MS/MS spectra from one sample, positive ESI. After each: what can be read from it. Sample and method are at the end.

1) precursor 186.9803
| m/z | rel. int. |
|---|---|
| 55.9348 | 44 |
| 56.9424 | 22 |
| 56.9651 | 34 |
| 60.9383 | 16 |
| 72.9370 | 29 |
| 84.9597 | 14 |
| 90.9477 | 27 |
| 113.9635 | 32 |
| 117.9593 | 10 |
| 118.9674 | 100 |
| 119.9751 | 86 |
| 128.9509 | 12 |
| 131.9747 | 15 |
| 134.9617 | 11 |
Likely inorganic or metal-containing ion. Confidence 0.80. The spectrum may be mixed. Retention 1.0 min. Energy setting: 40.

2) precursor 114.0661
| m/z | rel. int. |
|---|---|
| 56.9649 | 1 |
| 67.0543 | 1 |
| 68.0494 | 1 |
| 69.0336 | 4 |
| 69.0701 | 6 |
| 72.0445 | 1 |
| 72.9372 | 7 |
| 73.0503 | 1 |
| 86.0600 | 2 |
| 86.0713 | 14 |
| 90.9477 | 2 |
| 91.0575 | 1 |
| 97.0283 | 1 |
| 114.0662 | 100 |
Likely formula C4H7N3O ([M+H]+, ion C4H8N3O+). Retention 1.0 min. Energy setting: 40.

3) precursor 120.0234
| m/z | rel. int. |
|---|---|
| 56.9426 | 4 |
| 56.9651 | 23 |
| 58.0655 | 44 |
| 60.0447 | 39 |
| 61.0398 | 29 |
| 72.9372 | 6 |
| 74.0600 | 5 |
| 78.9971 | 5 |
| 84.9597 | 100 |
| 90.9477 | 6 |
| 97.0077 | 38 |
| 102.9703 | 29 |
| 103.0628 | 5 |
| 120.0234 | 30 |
Likely inorganic or metal-containing ion. Confidence 0.80. The spectrum may be mixed. Retention 1.0 min. Energy setting: 40.

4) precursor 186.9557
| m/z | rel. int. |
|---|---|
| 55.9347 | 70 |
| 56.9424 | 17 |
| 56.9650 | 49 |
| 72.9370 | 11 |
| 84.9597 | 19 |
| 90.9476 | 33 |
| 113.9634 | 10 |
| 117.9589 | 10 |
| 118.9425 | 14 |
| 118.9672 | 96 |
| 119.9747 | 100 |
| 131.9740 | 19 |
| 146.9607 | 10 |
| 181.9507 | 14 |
Likely inorganic or metal-containing ion. Confidence 0.80. The spectrum may be mixed. Retention 1.0 min. Energy setting: 40.

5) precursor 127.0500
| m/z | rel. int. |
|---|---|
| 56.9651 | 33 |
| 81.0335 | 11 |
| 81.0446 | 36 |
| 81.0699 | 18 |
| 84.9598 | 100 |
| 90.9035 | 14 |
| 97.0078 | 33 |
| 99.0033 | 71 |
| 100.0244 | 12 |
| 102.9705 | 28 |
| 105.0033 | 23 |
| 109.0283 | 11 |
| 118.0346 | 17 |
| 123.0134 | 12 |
Composition C5H7N2O2+; not identified further. Some main peaks are unassigned, so the spectrum may be mixed. The spectrum may be mixed. Retention 1.0 min. Energy setting: 40.

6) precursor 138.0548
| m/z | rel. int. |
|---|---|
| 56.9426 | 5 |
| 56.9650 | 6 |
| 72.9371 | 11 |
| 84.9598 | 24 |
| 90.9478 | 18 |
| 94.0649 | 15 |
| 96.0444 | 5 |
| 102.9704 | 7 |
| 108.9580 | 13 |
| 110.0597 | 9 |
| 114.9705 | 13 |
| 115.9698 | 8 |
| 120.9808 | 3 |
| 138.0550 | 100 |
Composition C7H8NO2+; not identified further. Retention 1.0 min. Energy setting: 40.

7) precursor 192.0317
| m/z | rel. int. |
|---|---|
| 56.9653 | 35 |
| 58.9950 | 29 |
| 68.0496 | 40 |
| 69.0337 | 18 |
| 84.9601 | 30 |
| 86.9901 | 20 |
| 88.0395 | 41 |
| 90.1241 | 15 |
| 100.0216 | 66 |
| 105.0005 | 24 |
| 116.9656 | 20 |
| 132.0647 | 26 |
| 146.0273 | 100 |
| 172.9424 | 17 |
Tentative composition C6H10NO4S+. Likely class: Carboxylic acids and derivatives. Confidence 0.83. Retention 1.0 min. Energy setting: 40.
Possible structures for C6H9NO4S [M+H]+ (probability): 2-methyl-1,3-thiazolidine-2,4-dicarboxylic acid, CC1(C(=O)O)NC(C(=O)O)CS1 0.29; other 0.71
Peaks: 58.9950 = C2H3S+ (C4H7NO4 lost); 68.0496 = C4H6N+ (C2H4O4S lost); 69.0337 = C4H5O+ (C2H5NO3S lost); 86.9901 = C3H3OS+ (C3H7NO3 lost); 88.0395 = C3H6NO2+ (C3H4O2S lost); 100.0216 = C4H6NS+ (C2H4O4 lost); 105.0005 = C3H5O2S+ (C3H5NO2 lost); 132.0647 = C5H10NO3+ (COS lost); 146.0273 = C5H8NO2S+ (CH2O2 lost)

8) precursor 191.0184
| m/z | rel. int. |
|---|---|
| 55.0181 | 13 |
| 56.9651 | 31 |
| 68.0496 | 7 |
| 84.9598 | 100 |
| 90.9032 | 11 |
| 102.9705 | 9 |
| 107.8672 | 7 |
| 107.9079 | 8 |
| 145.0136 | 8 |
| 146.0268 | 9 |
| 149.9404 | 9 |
Likely inorganic or metal-containing ion. Confidence 0.80. Retention 1.0 min. Energy setting: 40.

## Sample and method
Organism or sample type: Canis lupus familiaris
MS platform: Thermo Q Exactive Orbitrap
Material: serum
Run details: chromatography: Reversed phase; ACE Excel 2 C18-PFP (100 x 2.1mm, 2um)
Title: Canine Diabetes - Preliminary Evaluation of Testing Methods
